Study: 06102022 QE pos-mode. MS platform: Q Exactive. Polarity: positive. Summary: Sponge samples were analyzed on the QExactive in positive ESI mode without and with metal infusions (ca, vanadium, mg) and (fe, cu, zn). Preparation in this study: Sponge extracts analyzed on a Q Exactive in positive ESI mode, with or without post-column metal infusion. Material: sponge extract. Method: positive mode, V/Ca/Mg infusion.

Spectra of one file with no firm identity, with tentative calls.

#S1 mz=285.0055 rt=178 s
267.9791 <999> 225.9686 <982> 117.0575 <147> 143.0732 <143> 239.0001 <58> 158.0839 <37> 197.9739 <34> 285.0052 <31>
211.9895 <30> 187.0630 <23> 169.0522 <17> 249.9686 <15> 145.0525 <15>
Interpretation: Losses from the precursor: NH3 to 267.9791. Ranked ion formulas (unconfirmed): C6H10ClN4O5S+ (score 0.10, explains 70%).

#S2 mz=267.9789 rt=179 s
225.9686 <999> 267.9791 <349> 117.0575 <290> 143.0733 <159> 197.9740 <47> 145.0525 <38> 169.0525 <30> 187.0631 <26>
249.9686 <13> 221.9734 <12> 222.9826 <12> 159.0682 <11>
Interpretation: Losses from the precursor: C2H2O to 225.9686. Ranked ion formulas (unconfirmed): C6H7ClN3O5S+ (score 0.10, explains 46%).

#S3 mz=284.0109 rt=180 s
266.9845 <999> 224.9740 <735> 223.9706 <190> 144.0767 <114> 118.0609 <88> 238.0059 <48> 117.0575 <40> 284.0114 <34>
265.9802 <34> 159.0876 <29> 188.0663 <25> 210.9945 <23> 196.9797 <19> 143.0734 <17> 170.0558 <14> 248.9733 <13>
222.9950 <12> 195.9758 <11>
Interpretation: The ion is C11H12BrN2O2+. The selected precursor is its M+1 isotope peak.

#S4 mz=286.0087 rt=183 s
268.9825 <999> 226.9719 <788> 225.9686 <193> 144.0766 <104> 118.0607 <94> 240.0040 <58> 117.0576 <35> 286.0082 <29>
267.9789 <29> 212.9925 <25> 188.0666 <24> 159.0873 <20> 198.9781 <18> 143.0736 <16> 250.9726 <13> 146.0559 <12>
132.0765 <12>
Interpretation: Losses from the precursor: NH3 to 268.9825. Ranked ion formulas (unconfirmed): C8H10NNaO7P+ (score 0.58, explains 56%). If right, neutral C8H10NO7P, [M+Na]+. Assuming C8H10NNaO7P+: fragment formulas: 268.9825 C8H7NaO7P+, 240.0040 C7H8NNaO5P+, 226.9719 C6H5NaO6P+.

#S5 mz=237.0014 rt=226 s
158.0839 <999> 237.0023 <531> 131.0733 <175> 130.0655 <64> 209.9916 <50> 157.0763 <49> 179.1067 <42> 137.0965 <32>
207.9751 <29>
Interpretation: Likely formula C10H9BrN2 ([M+H]+, ion C10H10BrN2+). Confidence 0.89.
Assigned peaks: 237.0023 C10H10BrN2+ precursor; 209.9916 C9H9BrN+; 158.0839 C10H10N2+•; 157.0763 C10H9N2+; 131.0733 C9H9N+•; 130.0655 C9H8N+

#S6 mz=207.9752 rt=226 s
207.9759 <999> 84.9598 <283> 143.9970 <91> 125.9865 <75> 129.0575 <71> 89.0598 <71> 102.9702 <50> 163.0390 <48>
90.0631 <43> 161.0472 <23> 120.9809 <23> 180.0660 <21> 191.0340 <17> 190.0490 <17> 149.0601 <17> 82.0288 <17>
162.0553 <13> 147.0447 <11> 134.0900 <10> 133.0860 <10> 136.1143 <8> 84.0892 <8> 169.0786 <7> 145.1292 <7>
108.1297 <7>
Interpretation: Unassigned.

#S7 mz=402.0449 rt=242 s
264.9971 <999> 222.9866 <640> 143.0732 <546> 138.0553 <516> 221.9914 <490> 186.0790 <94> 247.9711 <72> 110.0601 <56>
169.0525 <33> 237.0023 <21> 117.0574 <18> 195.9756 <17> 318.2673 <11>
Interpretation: By mass alone: 138.0553 C7H8NO2+, 110.0601 C6H8NO+. Ranked ion formulas (unconfirmed): C18H17BrN3O3+ (score 0.46, explains 98%).

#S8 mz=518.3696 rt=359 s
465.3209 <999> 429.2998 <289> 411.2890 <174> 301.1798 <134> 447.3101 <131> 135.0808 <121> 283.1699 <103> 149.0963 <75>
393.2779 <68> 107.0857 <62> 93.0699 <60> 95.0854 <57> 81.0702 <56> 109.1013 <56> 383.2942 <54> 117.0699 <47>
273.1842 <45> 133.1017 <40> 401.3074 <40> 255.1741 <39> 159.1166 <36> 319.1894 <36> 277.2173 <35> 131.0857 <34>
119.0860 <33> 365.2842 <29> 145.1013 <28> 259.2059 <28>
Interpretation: By mass alone: 149.0963 C10H13O+, 135.0808 C9H11O+, 109.1013 C8H13+, 107.0857 C8H11+, 95.0854 C7H11+, 93.0699 C7H9+, 81.0702 C6H9+. Ranked ion formulas (unconfirmed): C27H52NO8+ (score 0.12, explains 77%).

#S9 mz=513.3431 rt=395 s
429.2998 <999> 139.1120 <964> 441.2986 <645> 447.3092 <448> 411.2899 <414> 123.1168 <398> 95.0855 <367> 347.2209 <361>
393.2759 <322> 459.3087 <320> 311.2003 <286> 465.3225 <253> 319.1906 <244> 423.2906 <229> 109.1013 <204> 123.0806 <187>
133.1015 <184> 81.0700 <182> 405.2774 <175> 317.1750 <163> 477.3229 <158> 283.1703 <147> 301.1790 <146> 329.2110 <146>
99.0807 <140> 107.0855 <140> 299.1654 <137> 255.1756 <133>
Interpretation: Losses from the precursor: 2 H2O to 477.3229. By mass alone: 139.1120 C9H15O+, 133.1015 C10H13+, 123.1168 C9H15+, 123.0806 C8H11O+, 109.1013 C8H13+, 107.0855 C8H11+, 99.0807 C6H11O+, 95.0855 C7H11+, 81.0700 C6H9+. Ranked ion formulas (unconfirmed): C29H45N4O4+ (score 0.48, explains 100%).

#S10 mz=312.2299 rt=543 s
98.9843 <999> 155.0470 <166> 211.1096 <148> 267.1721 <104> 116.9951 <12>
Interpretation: Likely formula C14H31O4P ([M+NH4]+, ion C14H35NO4P+). Class: Organic phosphoric acids and derivatives. Confidence 0.72.
Assigned peaks: 267.1721 C12H28O4P+; 211.1096 C8H20O4P+; 155.0470 C4H12O4P+; 98.9843 H4O4P+
Candidates for C14H31O4P [M+NH4]+, with the chance of each: 11% dibutyl hexyl phosphate, CCCCCCOP(=O)(OCCCC)OCCCC; 4% butyl ethyl octyl phosphate, CCCCCCCCOP(=O)(OCC)OCCCC; 85% none of these

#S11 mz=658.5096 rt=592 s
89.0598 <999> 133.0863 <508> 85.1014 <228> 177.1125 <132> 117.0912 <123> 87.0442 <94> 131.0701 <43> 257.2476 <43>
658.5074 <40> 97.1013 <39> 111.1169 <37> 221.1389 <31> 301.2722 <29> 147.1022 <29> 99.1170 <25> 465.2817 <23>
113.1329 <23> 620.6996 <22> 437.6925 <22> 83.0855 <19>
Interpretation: Likely formula C33H68O11 ([M+NH4]+, ion C33H72NO11+). Class: Organooxygen compounds. Confidence 0.75.
Assigned peaks: 658.5074 C33H72NO11+ precursor; 257.2476 C16H33O2+; 177.1125 C8H17O4+; 133.0863 C6H13O3+; 131.0701 C6H11O3+; 117.0912 C6H13O2+; 89.0598 C4H9O2+; 87.0442 C4H7O2+; 85.1014 C6H13+
Candidates for C33H68O11 [M+NH4]+, with the chance of each: 22% C13-Alcohol-10-ethoxylate, CCCCCCCCCCCCCOCCOCCOCCOCCOCCOCCOCCOCCOCCOCCO; 20% CCCCCCCCCCCC(C)OCCOCCOCCOCCOCCOCCOCCOCCOCCOCCO; 5% CC(C)CCCCCCCCCCOCCOCCOCCOCCOCCOCCOCCOCCOCCOCCO; 53% none of these

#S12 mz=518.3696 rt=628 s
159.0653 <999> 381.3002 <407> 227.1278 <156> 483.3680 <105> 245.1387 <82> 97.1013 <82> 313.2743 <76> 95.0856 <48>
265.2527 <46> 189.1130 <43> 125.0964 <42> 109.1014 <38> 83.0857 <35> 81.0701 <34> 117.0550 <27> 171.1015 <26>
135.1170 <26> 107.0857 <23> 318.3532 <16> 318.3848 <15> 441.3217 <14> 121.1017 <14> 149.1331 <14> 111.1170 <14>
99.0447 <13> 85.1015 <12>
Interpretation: [M+NH4]+ of C27H48O8; a weak lead is 2,3-diacetyloxypropyl 12-acetyloxyoctadecanoate, CCCCCCC(CCCCCCCCCCC(=O)OCC(COC(C)=O)OC(C)=O)OC(C)=O or something close to it. Confidence 0.52.
Assigned peaks: 381.3002 C23H41O4+; 313.2743 C19H37O3+; 265.2527 C18H33O+; 245.1387 C12H21O5+; 227.1278 C12H19O4+; 189.1130 C9H17O4+; 159.0653 C7H11O4+; 125.0964 C8H13O+; 97.1013 C7H13+; 95.0856 C7H11+
Candidates for C27H48O8 [M+NH4]+, with the chance of each: 23% 2,3-diacetyloxypropyl 12-acetyloxyoctadecanoate, CCCCCCC(CCCCCCCCCCC(=O)OCC(COC(C)=O)OC(C)=O)OC(C)=O; 8% 2,3-diacetyloxypropyl 9-acetyloxyoctadecanoate, CCCCCCCCCC(CCCCCCCC(=O)OCC(COC(C)=O)OC(C)=O)OC(C)=O; 8% 2,3-diacetyloxypropyl 10-acetyloxyoctadecanoate, CCCCCCCCC(CCCCCCCCC(=O)OCC(COC(C)=O)OC(C)=O)OC(C)=O; 6% 1,3-diacetyloxypropan-2-yl 10-acetyloxyoctadecanoate, CCCCCCCCC(CCCCCCCCC(=O)OC(COC(C)=O)COC(C)=O)OC(C)=O; 5% 1,3-diacetyloxypropan-2-yl 9-acetyloxyoctadecanoate, CCCCCCCCCC(CCCCCCCC(=O)OC(COC(C)=O)COC(C)=O)OC(C)=O; 50% none of these

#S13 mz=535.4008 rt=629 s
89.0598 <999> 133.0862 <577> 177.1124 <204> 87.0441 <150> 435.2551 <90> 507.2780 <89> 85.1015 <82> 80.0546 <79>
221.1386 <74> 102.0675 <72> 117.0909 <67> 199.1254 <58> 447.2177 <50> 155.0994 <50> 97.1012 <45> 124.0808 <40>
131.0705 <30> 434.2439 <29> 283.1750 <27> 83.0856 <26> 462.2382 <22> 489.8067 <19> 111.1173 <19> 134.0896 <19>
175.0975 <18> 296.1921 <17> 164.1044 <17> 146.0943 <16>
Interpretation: By mass alone: 133.0862 C6H13O3+, 117.0909 C6H13O2+, 89.0598 C4H9O2+, 87.0441 C4H7O2+, 85.1015 C6H13+.

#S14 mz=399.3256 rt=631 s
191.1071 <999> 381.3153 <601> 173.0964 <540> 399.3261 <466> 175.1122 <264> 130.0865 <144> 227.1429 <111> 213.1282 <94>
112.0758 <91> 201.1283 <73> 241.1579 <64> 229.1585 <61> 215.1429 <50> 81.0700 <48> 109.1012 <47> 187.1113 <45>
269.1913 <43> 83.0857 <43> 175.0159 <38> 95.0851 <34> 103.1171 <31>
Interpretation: Likely formula C27H42O2 ([M+H]+, ion C27H43O2+). Class: Steroids and steroid derivatives. Confidence 0.90.
Assigned peaks: 399.3261 C27H43O2+ precursor; 381.3153 C27H41O+; 269.1913 C19H25O+; 229.1585 C16H21O+; 227.1429 C16H19O+; 215.1429 C15H19O+; 213.1282 C15H17O+; 201.1283 C14H17O+; 191.1071 C12H15O2+; 187.1113 C13H15O+; 175.1122 C12H15O+; 173.0964 C12H13O+; 109.1012 C8H13+; 83.0857 C6H11+; 81.0700 C6H9+
Candidates for C27H42O2 [M+H]+, with the chance of each: 44% CC(C)CCCC(C)C1CCC2C3=C(CCC21C)C1(C)CCC(O)CC1=CC3=O; 6% CC1=C(C=CC2=CCCC3(C)C2CCC3C(C)CCCC(C)C)CC(O)CC1=O; 50% none of these

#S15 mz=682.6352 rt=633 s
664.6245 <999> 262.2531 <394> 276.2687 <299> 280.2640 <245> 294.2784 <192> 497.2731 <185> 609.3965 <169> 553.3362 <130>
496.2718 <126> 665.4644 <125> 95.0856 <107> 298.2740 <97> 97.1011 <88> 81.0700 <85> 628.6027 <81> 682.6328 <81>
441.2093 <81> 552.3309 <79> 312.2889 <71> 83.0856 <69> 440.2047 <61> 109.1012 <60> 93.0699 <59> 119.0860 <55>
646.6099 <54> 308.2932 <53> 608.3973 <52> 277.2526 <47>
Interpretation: Ion formula probably C42H84NO5+. Class: Sphingolipids. Confidence 0.66.
Assigned peaks: 682.6328 C42H84NO5+ precursor; 664.6245 C42H82NO4+; 628.6027 C42H78NO2+; 298.2740 C18H36NO2+; 280.2640 C18H34NO+; 277.2526 C19H33O+; 276.2687 C19H34N+; 262.2531 C18H32N+; 119.0860 C9H11+; 109.1012 C8H13+; 97.1011 C7H13+; 95.0856 C7H11+; 93.0699 C7H9+; 83.0856 C6H11+; 81.0700 C6H9+
